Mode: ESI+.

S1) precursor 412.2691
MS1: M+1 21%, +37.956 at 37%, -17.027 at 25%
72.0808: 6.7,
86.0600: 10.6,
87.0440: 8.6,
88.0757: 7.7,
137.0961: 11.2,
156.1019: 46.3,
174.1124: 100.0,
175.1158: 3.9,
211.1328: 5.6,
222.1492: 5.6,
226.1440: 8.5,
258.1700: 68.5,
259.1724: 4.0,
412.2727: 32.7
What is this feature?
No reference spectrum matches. Tentative formulas, best first: C22H38NO6+ (score 0.87, explains 88%). Under C22H38NO6+: assigned ions: 258.1700 C13H24NO4+, 226.1440 C12H20NO3+, 222.1492 C13H20NO2+, 211.1328 C12H19O3+, 174.1124 C8H16NO3+, 156.1019 C8H14NO2+, 137.0961 C9H13O+, 87.0440 C4H7O2+. Observed at 3.4 min. CE 30.

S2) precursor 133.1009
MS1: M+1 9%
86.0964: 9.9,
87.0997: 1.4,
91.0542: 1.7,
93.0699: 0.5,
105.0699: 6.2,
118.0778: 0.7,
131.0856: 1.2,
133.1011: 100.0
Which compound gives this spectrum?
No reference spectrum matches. Formula: undetermined. Neutral losses: C2H4 to 105.0699, C3H6 to 91.0542. Fragments with one fitting formula: 131.0856 C10H11+, 105.0699 C8H9+, 93.0699 C7H9+, 91.0542 C7H7+. Observed at 3.5 min. CE 30.

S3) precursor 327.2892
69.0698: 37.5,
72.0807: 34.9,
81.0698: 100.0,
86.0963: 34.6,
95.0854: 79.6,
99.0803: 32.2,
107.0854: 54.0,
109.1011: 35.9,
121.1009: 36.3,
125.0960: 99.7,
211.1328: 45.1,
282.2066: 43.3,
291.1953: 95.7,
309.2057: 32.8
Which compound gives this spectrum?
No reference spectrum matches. Formula: undetermined. Fragments with one fitting formula: 125.0960 C8H13O+, 121.1009 C9H13+, 109.1011 C8H13+, 107.0854 C8H11+, 99.0803 C6H11O+, 95.0854 C7H11+, 86.0963 C5H12N+, 81.0698 C6H9+, 72.0807 C4H10N+, 69.0698 C5H9+. The spectrum may be mixed. Observed at 3.6 min. CE 30.

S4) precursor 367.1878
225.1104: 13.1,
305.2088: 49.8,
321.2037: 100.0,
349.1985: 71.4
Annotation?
Ion formula C18H32KO5+; adduct and structure open. This ion alone may not settle the call. The spectrum may be mixed. Observed at 3.6 min. CE 30.

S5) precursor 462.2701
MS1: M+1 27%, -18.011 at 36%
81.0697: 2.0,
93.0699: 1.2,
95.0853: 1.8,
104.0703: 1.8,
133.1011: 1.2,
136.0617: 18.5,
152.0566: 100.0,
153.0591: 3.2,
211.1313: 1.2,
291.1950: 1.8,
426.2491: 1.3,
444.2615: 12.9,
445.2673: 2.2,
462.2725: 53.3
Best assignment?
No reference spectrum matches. Tentative formulas, best first: C23H36N5O5+ (score 0.72, explains 95%). If right, neutral C23H35N5O5, [M+H]+. Under C23H36N5O5+: main product ions: 444.2615 C23H34N5O4+, 152.0566 C5H6N5O+, 136.0617 C5H6N5+. Observed at 3.6 min. CE 30.

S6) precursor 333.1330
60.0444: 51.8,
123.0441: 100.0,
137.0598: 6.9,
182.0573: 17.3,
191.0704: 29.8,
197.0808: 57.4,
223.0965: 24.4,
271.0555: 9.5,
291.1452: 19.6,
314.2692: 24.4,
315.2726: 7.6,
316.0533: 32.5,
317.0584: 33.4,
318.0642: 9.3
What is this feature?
Ion formula probably C18H21O6+. The spectrum may be mixed. Observed at 3.6 min. CE 30.
Peaks: 123.0441: C7H7O2+; 137.0598: C8H9O2+; 182.0573: C9H10O4+•; 191.0704: C11H11O3+; 197.0808: C10H13O4+; 223.0965: C12H15O4+
Structure candidates for C18H20O6 [M+H]+, most likely first: Lonchocarpan, COc1cc(O)c(OC)c(OC)c1C1COc2cc(O)ccc2C1: 9%; COc1cc(OC)c(C2COc3cc(O)ccc3C2)c(O)c1OC: 4%; COc1cc(C2COc3cc(O)ccc3C2)c(O)c(OC)c1OC: 4%; other: 83%

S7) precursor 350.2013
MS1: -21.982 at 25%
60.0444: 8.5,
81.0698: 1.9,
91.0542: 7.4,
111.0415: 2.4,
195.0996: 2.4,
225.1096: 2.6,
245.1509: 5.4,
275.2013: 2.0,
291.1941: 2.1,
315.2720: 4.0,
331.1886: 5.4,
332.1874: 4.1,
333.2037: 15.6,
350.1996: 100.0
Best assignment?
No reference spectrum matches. Formula: undetermined. Fragments with one fitting formula: 91.0542 C7H7+, 81.0698 C6H9+, 60.0444 C2H6NO+. Observed at 3.7 min. CE 30.

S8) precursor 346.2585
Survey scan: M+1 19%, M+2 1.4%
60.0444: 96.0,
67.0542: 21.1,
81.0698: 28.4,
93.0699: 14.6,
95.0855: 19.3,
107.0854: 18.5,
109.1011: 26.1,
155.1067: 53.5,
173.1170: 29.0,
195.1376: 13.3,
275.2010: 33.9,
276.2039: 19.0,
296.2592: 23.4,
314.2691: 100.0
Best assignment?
Ion formula C18H36NO5+; adduct and structure open. Observed at 3.7 min. CE 30.
Peaks: 60.0444: C2H6NO+; 67.0542: C5H7+; 81.0698: C6H9+; 93.0699: C7H9+; 95.0855: C7H11+; 107.0854: C8H11+; 109.1011: C8H13+; 155.1067: C9H15O2+; 173.1170: C9H17O3+; 275.2010: C18H27O2+ (loss of H9NO3)

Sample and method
Organism or sample type: Medicago sativa (alfalfa silage)
Instrument: Thermo Orbitrap Exploris 120
Method: positive mode
Treatment: Lactiplantibacillus plantarum BX62 inoculation
Material: alfalfa silage
Run details: sample source: BX62 Silage; factor: BX62 inoculation; chromatography: Reversed phase; Phenomenex Kinetex HILIC (50 x 2.1 mm, 2.6 μm)
Data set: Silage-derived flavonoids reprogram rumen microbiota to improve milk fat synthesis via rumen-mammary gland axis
